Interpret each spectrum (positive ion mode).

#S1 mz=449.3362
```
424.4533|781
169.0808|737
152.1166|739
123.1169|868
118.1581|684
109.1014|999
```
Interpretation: Tentative composition C26H45N2O4+. A better scan would help confirm this. Retention 84.6 min.

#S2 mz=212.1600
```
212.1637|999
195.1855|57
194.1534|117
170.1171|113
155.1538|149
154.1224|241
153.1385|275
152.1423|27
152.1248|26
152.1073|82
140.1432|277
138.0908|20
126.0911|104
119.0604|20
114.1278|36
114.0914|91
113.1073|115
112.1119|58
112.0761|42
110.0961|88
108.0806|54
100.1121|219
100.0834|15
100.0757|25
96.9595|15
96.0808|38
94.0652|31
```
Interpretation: No formula scored well. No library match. Retention 85.1 min.

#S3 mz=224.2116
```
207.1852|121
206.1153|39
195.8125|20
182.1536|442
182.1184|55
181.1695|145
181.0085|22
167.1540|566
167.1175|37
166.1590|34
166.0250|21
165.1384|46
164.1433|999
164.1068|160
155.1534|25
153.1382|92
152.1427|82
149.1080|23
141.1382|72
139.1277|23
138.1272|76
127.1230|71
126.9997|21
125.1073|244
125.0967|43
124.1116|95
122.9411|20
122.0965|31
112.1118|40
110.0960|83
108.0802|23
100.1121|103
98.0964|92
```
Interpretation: C13H26N3+; most likely C13H25N3 as [M+H]+. No structure assigned. Confidence 0.87. Retention 85.0 min.
Assigned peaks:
- 98.0964 = C6H12N+
- 100.1121 = C6H14N+
- 110.0960 = C7H12N+
- 124.1116 = C8H14N+
- 125.1073 = C7H13N2+ (C6H13N lost)
- 127.1230 = C7H15N2+ (C6H11N lost)
- 138.1272 = C9H16N+ (C4H10N2 lost)
- 141.1382 = C8H17N2+ (C5H9N lost)
- 152.1427 = C10H18N+ (C3H8N2 lost)
- 153.1382 = C9H17N2+ (C4H9N lost)
- 164.1433 = C11H18N+ (C2H8N2 lost)
- 165.1384 = C10H17N2+ (C3H9N lost)
- 167.1540 = C10H19N2+ (C3H7N lost)
- 181.1695 = C11H21N2+ (C2H5N lost)
- 207.1852 = C13H23N2+ (NH3 lost)
Structure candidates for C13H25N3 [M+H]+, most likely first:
- 0.11 CC(C)C1N2CC3(C)CN1CC(C)(C2)C3N
- 0.89 something else

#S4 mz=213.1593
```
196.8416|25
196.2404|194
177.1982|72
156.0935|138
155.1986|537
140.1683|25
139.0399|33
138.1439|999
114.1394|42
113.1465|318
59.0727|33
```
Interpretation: Tentative composition C11H21N2O2+. A better scan would help confirm this. Much of the strong signal is not assigned to this ion. Retention 84.9 min.

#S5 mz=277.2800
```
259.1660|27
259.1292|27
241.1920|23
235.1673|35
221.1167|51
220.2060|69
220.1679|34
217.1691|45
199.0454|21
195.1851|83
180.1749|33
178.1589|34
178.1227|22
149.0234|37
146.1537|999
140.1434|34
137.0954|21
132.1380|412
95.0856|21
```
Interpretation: No formula scored well. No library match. Retention 84.3 min.

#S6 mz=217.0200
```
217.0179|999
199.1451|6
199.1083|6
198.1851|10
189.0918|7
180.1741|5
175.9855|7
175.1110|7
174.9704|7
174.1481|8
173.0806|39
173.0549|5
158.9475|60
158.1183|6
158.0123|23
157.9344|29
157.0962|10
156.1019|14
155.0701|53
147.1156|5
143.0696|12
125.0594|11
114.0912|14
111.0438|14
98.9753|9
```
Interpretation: No formula scored well. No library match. Retention 84.4 min.

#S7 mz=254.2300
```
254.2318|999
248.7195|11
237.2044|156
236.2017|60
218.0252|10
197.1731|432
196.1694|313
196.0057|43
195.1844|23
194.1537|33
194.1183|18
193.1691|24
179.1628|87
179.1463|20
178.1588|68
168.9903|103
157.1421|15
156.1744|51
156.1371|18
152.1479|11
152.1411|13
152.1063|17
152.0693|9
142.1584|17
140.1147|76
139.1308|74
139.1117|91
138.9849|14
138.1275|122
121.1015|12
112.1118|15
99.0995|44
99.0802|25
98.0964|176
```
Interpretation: Tentative composition C15H29N2O+. What was isolated is the M+1 isotope of that ion. Retention 84.6 min.

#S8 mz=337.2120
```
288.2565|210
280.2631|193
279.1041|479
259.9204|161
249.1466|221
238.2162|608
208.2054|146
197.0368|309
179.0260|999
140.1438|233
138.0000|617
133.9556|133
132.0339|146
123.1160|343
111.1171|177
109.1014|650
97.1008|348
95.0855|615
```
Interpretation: Low-mass fragments fit 140.1438 C9H18N+, 123.1160 C9H15+, 111.1171 C8H15+, 109.1014 C8H13+, 97.1008 C7H13+, 95.0855 C7H11+. No formula scored well. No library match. Retention 84.3 min.

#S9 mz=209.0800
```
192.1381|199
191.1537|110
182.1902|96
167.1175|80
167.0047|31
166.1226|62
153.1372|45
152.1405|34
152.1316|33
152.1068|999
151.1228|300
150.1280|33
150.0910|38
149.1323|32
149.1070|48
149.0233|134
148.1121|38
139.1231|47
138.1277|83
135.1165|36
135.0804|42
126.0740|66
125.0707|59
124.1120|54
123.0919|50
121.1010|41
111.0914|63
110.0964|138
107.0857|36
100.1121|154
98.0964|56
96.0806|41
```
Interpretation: Tentative composition C11H13O4+. A better scan would help confirm this. Retention 84.3 min.

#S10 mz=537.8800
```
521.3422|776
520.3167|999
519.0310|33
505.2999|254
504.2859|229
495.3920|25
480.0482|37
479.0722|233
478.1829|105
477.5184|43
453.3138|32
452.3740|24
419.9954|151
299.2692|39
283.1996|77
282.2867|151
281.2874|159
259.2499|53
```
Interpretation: Likely inorganic or metal-containing ion. A better scan would help confirm this. Confidence 0.78. Retention 85.0 min.

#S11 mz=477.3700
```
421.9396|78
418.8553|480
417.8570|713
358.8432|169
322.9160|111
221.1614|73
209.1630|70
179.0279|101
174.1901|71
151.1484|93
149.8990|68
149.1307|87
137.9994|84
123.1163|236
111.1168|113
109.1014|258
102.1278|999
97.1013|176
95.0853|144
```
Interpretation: Low-mass fragments fit 151.1484 C11H19+, 123.1163 C9H15+, 111.1168 C8H15+, 109.1014 C8H13+, 102.1278 C6H16N+, 97.1013 C7H13+, 95.0853 C7H11+. No formula scored well. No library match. Retention 84.5 min.

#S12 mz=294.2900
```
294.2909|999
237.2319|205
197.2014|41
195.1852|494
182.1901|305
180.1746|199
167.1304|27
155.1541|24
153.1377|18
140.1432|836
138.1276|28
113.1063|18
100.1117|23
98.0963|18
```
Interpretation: C18H36N3+; most likely C18H35N3 as [M+H]+. No structure assigned. Confidence 0.87. Retention 84.6 min.
Assigned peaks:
- 140.1432 = C9H18N+
- 180.1746 = C12H22N+
- 182.1901 = C12H24N+
- 195.1852 = C12H23N2+ (C6H13N lost)
- 197.2014 = C12H25N2+ (C6H11N lost)
- 237.2319 = C15H29N2+ (C3H7N lost)
- 294.2909 = C18H36N3+ precursor

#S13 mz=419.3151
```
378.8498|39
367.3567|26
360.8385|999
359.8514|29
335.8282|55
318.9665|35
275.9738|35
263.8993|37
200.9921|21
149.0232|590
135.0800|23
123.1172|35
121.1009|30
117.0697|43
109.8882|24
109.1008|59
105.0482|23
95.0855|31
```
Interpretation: C26H43O4+; most likely C26H42O4 as [M+H]+. No structure assigned. Retention 84.3 min.

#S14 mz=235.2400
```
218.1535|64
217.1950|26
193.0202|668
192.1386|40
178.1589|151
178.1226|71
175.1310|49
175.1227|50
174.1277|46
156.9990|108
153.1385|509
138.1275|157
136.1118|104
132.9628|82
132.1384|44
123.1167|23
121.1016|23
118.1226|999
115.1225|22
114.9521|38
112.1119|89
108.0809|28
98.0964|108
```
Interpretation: Possibly a dimer of the ion at 118.1226. No formula scored well. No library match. Retention 84.4 min.

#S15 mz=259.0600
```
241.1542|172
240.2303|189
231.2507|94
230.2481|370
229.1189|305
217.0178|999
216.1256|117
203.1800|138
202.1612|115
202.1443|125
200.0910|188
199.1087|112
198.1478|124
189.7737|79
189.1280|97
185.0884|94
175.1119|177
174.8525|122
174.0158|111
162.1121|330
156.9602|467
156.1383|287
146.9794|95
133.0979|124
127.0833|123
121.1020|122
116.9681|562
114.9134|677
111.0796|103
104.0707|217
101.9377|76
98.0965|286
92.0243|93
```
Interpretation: Low-mass fragments fit 104.0707 C4H10NO2+, 98.0965 C6H12N+. No formula scored well. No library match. Retention 84.7 min.

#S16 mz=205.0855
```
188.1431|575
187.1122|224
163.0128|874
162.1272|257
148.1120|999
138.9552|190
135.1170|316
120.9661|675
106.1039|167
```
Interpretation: No formula scored well. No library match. Retention 84.8 min.

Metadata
Species: Homo sapiens
Acquired on: LTQ Orbitrap Velos
Material: primary human airway epithelial cells
Method: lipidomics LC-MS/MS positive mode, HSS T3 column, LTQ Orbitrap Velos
Time: 0 h
Treatment: icMERS-CoV infection
Title: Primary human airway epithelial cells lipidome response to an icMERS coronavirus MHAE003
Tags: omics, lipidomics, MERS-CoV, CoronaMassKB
